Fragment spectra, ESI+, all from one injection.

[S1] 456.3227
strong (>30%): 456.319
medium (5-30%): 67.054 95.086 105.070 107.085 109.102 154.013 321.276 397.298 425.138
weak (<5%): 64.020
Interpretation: By mass alone: 154.013 C6H4NO4+, 109.102 C8H13+, 107.085 C8H11+, 105.070 C8H9+, 95.086 C7H11+, 67.054 C5H7+. No formula scored well. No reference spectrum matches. It comes off at 496 s.

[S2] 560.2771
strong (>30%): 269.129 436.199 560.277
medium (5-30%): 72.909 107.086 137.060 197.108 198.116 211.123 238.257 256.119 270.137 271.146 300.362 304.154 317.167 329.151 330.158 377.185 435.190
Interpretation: Ranked ion formulas (unconfirmed): C32H38N3O6+, score 0.09. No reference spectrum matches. It comes off at 309 s.

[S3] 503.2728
strong (>30%): 86.097 [C5H12N+] 243.134 [C11H19N2O4+]
medium (5-30%): 72.081 [C4H10N+] 84.045 [C4H6NO+] 84.081 [C5H10N+] 102.055 [C4H8NO2+] 123.044 [C7H7O2+] 129.066 [C5H9N2O2+] 132.102 [C6H14NO2+] 197.129 [C10H17N2O2+] 215.139 [C10H19N2O3+] 261.145 [C11H21N2O5+] 268.784 372.179
weak (<5%): 55.980 70.065 [C4H8N+] 121.065 [C8H9O+] 260.292 265.829 367.041
Interpretation: Tentatively CC(C)CC(N)C(=O)NC(CCC(=O)O)C(=O)NC(CCC(=O)O)C(=O)NC(CC(C)C)C(=O)O or a related isomer (C22H38N4O9, [M+H]+). Class: Polypeptides. It comes off at 237 s.
Chance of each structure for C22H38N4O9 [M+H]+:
  CC(C)CC(N)C(=O)NC(CCC(=O)O)C(=O)NC(CCC(=O)O)C(=O)NC(CC(C)C)C(=O)O: 0.34
  not listed: 0.66

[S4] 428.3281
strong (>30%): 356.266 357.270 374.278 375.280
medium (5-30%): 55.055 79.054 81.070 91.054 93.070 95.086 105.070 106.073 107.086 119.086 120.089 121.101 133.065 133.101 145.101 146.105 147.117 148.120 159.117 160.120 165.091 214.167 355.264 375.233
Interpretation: By mass alone: 159.117 C12H15+, 147.117 C11H15+, 145.101 C11H13+, 133.101 C10H13+, 121.101 C9H13+, 119.086 C9H11+, 107.086 C8H11+, 105.070 C8H9+, 95.086 C7H11+, 93.070 C7H9+, 91.054 C7H7+, 81.070 C6H9+, 79.054 C6H7+, 55.055 C4H7+. No formula scored well. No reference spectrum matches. It comes off at 373 s.

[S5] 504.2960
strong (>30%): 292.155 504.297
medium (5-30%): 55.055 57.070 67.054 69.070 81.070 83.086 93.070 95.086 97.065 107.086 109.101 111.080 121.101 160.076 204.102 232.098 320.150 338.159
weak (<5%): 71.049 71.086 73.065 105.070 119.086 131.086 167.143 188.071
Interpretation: Ranked ion formulas (unconfirmed): C28H42NO7+, score 0.71. Under C28H42NO7+: fragments: 338.159 C17H24NO6+, 320.150 C17H22NO5+, 292.155 C16H22NO4+, 232.098 C13H14NO3+, 204.102 C12H14NO2+, 188.071 C11H10NO2+, 167.143 C11H19O+, 160.076 C10H10NO+, 131.086 C10H11+, 121.101 C9H13+, 119.086 C9H11+, 111.080 C7H11O+, 109.101 C8H13+, 107.086 C8H11+, 105.070 C8H9+, 97.065 C6H9O+, 95.086 C7H11+, 93.070 C7H9+, 83.086 C6H11+, 81.070 C6H9+, 73.065 C4H9O+, 71.086 C5H11+, 71.049 C4H7O+, 69.070 C5H9+, 67.054 C5H7+, 57.070 C4H9+, 55.055 C4H7+. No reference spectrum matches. It comes off at 374 s.

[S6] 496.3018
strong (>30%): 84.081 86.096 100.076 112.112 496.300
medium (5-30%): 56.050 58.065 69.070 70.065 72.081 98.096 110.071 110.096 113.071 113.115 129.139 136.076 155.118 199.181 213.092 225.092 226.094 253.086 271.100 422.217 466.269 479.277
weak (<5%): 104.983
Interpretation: By mass alone: 155.118 C8H15N2O+, 136.076 C8H10NO+, 129.139 C7H17N2+, 113.071 C5H9N2O+, 112.112 C7H14N+, 110.096 C7H12N+, 110.071 C5H8N3+, 100.076 C5H10NO+, 98.096 C6H12N+, 86.096 C5H12N+, 84.081 C5H10N+, 72.081 C4H10N+, 70.065 C4H8N+, 69.070 C5H9+, 58.065 C3H8N+, 56.050 C3H6N+. Ranked ion formulas (unconfirmed): C25H42N3O7+, score 0.44. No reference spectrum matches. It comes off at 228 s.

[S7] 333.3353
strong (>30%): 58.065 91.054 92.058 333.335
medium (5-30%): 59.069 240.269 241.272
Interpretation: [M]+ of C23H42N; probably Benzyl-dimethyl-tetradecylammonium, CCCCCCCCCCCCCC[N+](C)(C)Cc1ccccc1 or a near isomer. Class: Benzene and substituted derivatives. The selected precursor is its M+1 isotope peak. It comes off at 431 s.

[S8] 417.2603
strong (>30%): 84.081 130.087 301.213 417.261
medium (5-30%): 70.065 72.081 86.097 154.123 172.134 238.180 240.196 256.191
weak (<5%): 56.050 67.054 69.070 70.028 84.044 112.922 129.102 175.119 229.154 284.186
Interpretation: Ranked ion formulas (unconfirmed): C20H37N2O7+, score 0.67. Under C20H37N2O7+: fragment formulas: 301.213 C15H29N2O4+, 256.191 C14H26NO3+, 240.196 C14H26NO2+, 238.180 C14H24NO2+, 172.134 C9H18NO2+, 154.123 C9H16NO+, 130.087 C6H12NO2+, 86.097 C5H12N+, 84.081 C5H10N+, 72.081 C4H10N+, 70.065 C4H8N+, 56.050 C3H6N+. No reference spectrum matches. It comes off at 217 s.

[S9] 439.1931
strong (>30%): 178.050 [C9H8NO3+] 179.034 [C9H7O4+] 182.045 [C8H8NO4+] 196.061 [C9H10NO4+] 316.102 358.113 [C15H20NO9+] 376.123 [C15H22NO10+]
medium (5-30%): 60.045 [C2H6NO+] 79.054 [C6H7+] 84.044 [C4H6NO+] 85.029 [C4H5O2+] 96.045 [C5H6NO+] 106.065 [C7H8N+] 108.044 [C6H6NO+] 122.060 [C7H8NO+] 134.061 [C8H8NO+] 136.040 [C7H6NO2+] 138.055 [C7H8NO2+] 150.055 [C8H8NO2+] 151.040 [C8H7O3+] 214.072 220.061 [C11H10NO4+] 238.071 [C11H12NO5+] 256.081 298.093 334.109 340.101 394.138
Interpretation: Ion C17H31N2O11+, likely [M+NH4]+ of C17H27NO11; structure open. It comes off at 196 s.

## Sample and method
Organism or sample type: Mus musculus
Acquired on: Q Exactive
Study: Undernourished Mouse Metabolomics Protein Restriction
